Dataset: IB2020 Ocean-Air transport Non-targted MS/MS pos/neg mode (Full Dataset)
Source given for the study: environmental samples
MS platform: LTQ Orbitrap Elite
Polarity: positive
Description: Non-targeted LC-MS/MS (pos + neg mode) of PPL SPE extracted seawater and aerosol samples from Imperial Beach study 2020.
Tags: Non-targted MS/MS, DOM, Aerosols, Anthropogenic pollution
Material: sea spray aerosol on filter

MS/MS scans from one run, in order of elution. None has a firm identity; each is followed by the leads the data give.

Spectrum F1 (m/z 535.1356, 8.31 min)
m/z 222.9994 (323)
m/z 241.0100 (143) C11H6NaO5+
m/z 279.0617 (1000) C15H12NaO4+
m/z 305.0771 (34)
m/z 333.1081 (74) C19H18NaO4+
m/z 517.1229 (27)
m/z 535.1328 (289) precursor
What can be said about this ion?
Ion formula probably C30H24NaO8+. Estimated probability 0.63.

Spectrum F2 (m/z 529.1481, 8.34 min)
m/z 59.0495 (43) C3H7O+
m/z 87.0437 (77) C4H7O2+
m/z 107.0485 (40) C7H7O+
m/z 117.0908 (65) C6H13O2+
m/z 121.0280 (60) C7H5O2+
m/z 149.0230 (100) C8H5O3+
m/z 227.0689 (45) C14H11O3+
m/z 231.0281 (42) C12H7O5+
m/z 239.0699 (70) C15H11O3+
m/z 241.0852 (42) C15H13O3+
m/z 255.0648 (52) C15H11O4+
m/z 289.0694 (133) C15H13O6+
m/z 303.1010 (40)
m/z 311.0712 (51)
m/z 325.0853 (64) C22H13O3+
m/z 327.0999 (88) C22H15O3+
m/z 329.0784 (78) C21H13O4+
m/z 329.1160 (158) C22H17O3+
m/z 331.0951 (64) C21H15O4+
m/z 337.0884 (56)
m/z 339.0636 (45)
m/z 343.0947 (43) C22H15O4+
m/z 345.1110 (56) C22H17O4+
m/z 353.0803 (79) C23H13O4+
m/z 355.0951 (342) C23H15O4+
m/z 357.0747 (711) C22H13O5+
m/z 363.1223 (53) C22H19O5+
m/z 371.0904 (492) C23H15O5+
m/z 372.0976 (42)
m/z 373.1060 (316) C23H17O5+
m/z 375.0847 (116) C22H15O6+
m/z 381.0742 (72) C24H13O5+
m/z 399.0851 (1000) C24H15O6+
m/z 417.0956 (674) C24H17O7+
m/z 475.1129 (42)
m/z 529.1439 (94) precursor
Identity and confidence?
C30H25O9+; most likely C30H24O9 as [M+H]+. No structure assigned. Estimated probability 0.77.

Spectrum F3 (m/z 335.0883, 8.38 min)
m/z 277.0462 (1000) C15H10NaO4+ (C3H6O lost)
m/z 277.1762 (25)
m/z 295.0566 (469) C15H12NaO5+ (C3H4 lost)
m/z 335.0860 (742) precursor
What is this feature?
C18H16NaO5+; most likely C18H16O5 as [M+Na]+. No structure assigned. Estimated probability 0.85.

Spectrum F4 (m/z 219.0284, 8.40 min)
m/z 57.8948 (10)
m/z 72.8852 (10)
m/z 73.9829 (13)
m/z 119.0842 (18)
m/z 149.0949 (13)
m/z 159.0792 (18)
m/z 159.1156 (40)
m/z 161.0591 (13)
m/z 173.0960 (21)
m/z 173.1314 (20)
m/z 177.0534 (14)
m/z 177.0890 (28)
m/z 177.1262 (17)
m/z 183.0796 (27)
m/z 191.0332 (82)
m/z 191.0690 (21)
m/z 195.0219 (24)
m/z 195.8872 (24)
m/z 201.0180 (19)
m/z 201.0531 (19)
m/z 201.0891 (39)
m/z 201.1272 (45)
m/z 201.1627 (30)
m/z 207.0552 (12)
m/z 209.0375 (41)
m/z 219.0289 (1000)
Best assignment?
Precursor loses H2O to 201.0180, CO to 191.0332.

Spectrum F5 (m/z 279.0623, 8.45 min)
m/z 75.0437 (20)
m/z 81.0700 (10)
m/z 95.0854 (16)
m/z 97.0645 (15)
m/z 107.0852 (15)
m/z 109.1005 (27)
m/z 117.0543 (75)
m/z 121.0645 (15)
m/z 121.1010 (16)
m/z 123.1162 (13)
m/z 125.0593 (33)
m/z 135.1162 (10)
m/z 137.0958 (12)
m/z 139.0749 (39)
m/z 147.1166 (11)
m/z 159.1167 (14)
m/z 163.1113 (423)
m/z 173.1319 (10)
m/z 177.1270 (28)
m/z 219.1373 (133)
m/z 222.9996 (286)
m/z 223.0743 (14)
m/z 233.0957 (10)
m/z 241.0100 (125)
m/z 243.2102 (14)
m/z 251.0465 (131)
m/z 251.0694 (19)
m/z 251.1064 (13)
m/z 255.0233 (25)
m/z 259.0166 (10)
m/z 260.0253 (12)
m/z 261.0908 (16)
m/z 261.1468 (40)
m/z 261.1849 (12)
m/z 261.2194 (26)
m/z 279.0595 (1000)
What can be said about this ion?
Precursor loses C4H8 to 222.9996. Low-mass fragments fit 125.0593 C7H9O2+, 117.0543 C5H9O3+, 109.1005 C8H13+.

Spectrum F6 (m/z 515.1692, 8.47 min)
m/z 133.0280 (101) C8H5O2+
m/z 149.0229 (276) C8H5O3+
m/z 159.0433 (143) C10H7O2+
m/z 195.0800 (103) C14H11O+
m/z 213.0908 (161) C14H13O2+
m/z 223.0745 (92) C15H11O2+
m/z 225.0903 (200) C15H13O2+
m/z 239.0702 (122) C15H11O3+
m/z 241.0856 (166) C15H13O3+
m/z 253.0849 (167) C16H13O3+
m/z 299.0699 (117) C20H11O3+
m/z 301.0486 (99)
m/z 323.1050 (102) C23H15O2+
m/z 339.0651 (122)
m/z 339.1022 (367)
m/z 341.1159 (460) C23H17O3+
m/z 343.0948 (129) C22H15O4+
m/z 349.1423 (87) C22H21O4+
m/z 355.0605 (122)
m/z 355.0964 (97) C23H15O4+
m/z 359.1265 (218) C23H19O4+
m/z 363.1016 (101) C25H15O3+
m/z 367.0591 (126)
m/z 367.0970 (171)
m/z 381.1112 (128) C25H17O4+
m/z 385.1060 (1000) C24H17O5+
m/z 391.0957 (88)
m/z 393.1112 (98) C26H17O4+
m/z 403.1168 (754) C24H19O6+
m/z 409.1038 (160)
m/z 417.1479 (140) C29H21O3+ (CH6O5 lost)
m/z 427.1177 (86) C26H19O6+ (C4H8O2 lost)
m/z 461.1404 (128)
m/z 479.1485 (193) C30H23O6+ (2 H2O lost)
m/z 497.1632 (104)
m/z 515.1765 (213)
Which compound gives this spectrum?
Ion formula probably C30H27O8+. This scan alone may not settle the call. Estimated probability 0.73.
Possible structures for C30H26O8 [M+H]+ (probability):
  Peroxisomicine a1, CC1(O)CC(=O)c2c(cc3ccc(-c4c5c(c(O)c6c(O)cccc46)C(=O)CC(C)(O)C5)c(O)c3c2O)C1: 0.24
  other: 0.76

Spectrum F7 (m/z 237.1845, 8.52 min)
m/z 95.0851 (59) C7H11+
m/z 97.0644 (84) C6H9O+
m/z 107.0847 (60) C8H11+
m/z 119.0852 (56) C9H11+
m/z 121.1007 (112) C9H13+
m/z 133.1007 (56) C10H13+
m/z 135.1161 (75) C10H15+
m/z 159.1165 (66) C12H15+ (C3H10O2 lost)
m/z 161.1320 (161) C12H17+ (C3H8O2 lost)
m/z 177.1629 (65) C13H21+ (C2H4O2 lost)
m/z 179.1430 (69) C12H19O+ (C3H6O lost)
m/z 201.1633 (191) C15H21+ (2 H2O lost)
m/z 209.0951 (155)
m/z 213.9221 (51)
m/z 219.1738 (152) C15H23O+ (H2O lost)
m/z 225.0650 (60)
m/z 237.1838 (1000) precursor
Best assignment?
C15H25O2+; most likely C15H24O2 as [M+H]+. No structure assigned. Estimated probability 0.78.

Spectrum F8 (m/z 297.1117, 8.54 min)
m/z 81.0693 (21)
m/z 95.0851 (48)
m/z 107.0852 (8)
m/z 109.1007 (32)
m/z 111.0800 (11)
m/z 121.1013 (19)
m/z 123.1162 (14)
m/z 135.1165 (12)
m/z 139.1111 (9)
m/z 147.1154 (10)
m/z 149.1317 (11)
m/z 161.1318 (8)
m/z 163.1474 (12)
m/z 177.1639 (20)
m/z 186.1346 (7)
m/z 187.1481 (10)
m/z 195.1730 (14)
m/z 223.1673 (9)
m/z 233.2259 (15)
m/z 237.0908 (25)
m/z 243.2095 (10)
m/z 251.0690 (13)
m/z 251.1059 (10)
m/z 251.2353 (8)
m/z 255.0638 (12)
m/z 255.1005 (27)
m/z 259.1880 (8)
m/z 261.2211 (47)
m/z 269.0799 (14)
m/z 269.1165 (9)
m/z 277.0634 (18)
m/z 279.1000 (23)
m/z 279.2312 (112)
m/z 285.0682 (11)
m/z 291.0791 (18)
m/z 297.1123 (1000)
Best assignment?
Ion formula probably C18H17O4+. Another ion of the same compound would help confirm this.

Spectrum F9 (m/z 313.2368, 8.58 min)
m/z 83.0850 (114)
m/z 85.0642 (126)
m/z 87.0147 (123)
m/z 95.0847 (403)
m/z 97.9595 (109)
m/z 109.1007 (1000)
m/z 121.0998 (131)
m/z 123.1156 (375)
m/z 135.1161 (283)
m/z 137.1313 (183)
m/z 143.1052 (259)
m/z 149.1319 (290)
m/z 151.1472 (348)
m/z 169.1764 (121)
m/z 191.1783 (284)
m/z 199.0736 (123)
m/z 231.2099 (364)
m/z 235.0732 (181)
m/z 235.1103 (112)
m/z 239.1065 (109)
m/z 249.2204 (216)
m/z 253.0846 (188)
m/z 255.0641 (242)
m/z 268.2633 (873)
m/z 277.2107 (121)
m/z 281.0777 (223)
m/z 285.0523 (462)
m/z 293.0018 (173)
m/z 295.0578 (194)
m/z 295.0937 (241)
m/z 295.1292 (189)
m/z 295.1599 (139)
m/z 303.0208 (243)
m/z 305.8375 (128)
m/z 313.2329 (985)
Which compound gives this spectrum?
C18H33O4+; most likely C18H32O4 as [M+H]+. No structure assigned.

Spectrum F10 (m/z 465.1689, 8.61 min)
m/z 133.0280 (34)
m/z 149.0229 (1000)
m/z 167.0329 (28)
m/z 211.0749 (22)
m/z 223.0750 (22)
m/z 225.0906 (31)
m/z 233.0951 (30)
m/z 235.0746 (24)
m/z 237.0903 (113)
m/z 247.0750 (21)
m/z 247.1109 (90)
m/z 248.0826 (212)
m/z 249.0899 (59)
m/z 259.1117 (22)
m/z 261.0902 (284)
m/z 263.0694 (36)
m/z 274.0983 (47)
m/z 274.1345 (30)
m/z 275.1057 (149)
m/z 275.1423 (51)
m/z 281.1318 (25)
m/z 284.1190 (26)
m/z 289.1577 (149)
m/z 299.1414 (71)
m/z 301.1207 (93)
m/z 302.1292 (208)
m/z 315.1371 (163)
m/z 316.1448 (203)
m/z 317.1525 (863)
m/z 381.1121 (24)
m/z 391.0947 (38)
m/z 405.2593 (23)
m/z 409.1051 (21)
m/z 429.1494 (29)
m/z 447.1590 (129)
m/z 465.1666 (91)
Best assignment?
Likely calcium adduct ion: CaC18H35NO8S+. Estimated probability 0.63.

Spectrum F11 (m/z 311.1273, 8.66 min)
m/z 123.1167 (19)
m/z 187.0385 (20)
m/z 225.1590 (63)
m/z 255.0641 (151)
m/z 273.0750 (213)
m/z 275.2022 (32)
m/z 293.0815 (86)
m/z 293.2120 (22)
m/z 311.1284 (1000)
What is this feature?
Ion formula probably C19H19O4+.

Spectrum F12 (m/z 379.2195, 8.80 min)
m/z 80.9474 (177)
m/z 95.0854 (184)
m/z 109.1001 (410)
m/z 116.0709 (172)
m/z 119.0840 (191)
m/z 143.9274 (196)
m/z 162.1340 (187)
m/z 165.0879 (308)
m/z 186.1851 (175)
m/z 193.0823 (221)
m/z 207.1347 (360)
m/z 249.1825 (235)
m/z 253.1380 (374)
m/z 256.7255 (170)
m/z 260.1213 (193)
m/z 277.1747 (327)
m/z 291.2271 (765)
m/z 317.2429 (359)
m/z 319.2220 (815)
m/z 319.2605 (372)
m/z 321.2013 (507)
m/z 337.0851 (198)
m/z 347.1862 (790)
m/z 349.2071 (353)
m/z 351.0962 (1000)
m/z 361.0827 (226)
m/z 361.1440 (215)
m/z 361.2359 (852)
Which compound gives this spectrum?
Ion formula probably C18H32N2NaO5+. Another ion of the same compound would help confirm this.

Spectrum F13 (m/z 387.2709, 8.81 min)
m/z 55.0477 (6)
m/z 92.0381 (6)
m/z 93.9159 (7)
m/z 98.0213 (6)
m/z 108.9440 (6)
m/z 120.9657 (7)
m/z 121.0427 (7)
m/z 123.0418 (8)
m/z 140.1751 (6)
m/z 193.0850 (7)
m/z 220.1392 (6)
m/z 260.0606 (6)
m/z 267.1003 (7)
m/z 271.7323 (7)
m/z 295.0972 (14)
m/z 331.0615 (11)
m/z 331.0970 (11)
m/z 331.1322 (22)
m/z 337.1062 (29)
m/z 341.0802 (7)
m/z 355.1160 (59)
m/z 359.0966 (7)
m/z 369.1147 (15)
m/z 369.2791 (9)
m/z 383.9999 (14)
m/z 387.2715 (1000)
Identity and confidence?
Ion formula probably C19H40NaO6+. Another ion of the same compound would help confirm this.

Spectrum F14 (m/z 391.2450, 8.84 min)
m/z 52.9013 (6)
m/z 80.9367 (11)
m/z 95.0924 (7)
m/z 107.9387 (8)
m/z 123.1169 (9) C9H15+
m/z 149.0230 (34) C8H5O3+
m/z 163.1114 (7) C11H15O+
m/z 192.1701 (7)
m/z 192.7753 (7)
m/z 208.1264 (7)
m/z 219.0987 (12) C11H16NaO3+
m/z 237.1105 (8) C13H17O4+
m/z 252.1507 (7)
m/z 254.1982 (7)
m/z 254.2220 (7)
m/z 262.0650 (7)
m/z 277.1383 (13)
m/z 278.7069 (7)
m/z 301.8802 (8)
m/z 303.2288 (36) C18H32NaO2+ (C3H4O3 lost)
m/z 315.3419 (8)
m/z 329.2436 (13) C20H34NaO2+ (CH2O3 lost)
m/z 331.1879 (55) C18H28NaO4+ (C3H8O lost)
m/z 331.2226 (10) C19H32NaO3+ (C2H4O2 lost)
m/z 333.2038 (63)
m/z 333.2384 (11) C19H34NaO3+ (C2H2O2 lost)
m/z 345.2388 (23) C20H34NaO3+ (CH2O2 lost)
m/z 347.2159 (7)
m/z 363.1015 (17)
m/z 373.0771 (9)
m/z 373.2338 (28) C21H34NaO4+ (H2O lost)
m/z 383.9954 (27)
m/z 385.0036 (14)
m/z 391.2445 (1000) precursor
What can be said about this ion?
C21H36NaO5+; most likely C21H36O5 as [M+Na]+. No structure assigned. Estimated probability 0.80.
Possible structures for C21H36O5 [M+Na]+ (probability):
  Carboprost, CCCCCC(C)(O)C=CC1C(O)CC(O)C1CC=CCCCC(=O)O: 0.34
  other: 0.66

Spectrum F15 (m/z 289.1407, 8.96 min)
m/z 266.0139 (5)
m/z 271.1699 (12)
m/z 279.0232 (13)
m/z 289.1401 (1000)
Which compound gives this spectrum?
Ion formula C15H22NaO4+; adduct and structure open. Another ion of the same compound would help confirm this.

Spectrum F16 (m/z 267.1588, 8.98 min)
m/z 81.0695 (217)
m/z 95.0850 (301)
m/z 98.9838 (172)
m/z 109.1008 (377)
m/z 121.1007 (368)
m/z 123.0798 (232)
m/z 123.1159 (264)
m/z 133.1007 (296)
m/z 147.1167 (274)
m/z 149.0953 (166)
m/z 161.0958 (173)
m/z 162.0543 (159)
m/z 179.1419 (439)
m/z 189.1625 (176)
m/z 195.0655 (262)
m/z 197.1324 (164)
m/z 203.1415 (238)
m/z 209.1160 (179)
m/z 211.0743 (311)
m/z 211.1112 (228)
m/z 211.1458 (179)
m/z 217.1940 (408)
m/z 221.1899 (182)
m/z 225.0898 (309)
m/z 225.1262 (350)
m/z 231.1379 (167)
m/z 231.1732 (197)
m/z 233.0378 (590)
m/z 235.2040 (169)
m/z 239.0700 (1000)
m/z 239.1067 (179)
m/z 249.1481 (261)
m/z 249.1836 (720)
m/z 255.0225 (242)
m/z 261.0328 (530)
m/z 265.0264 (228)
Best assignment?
Ion formula C15H23O4+; adduct and structure open.
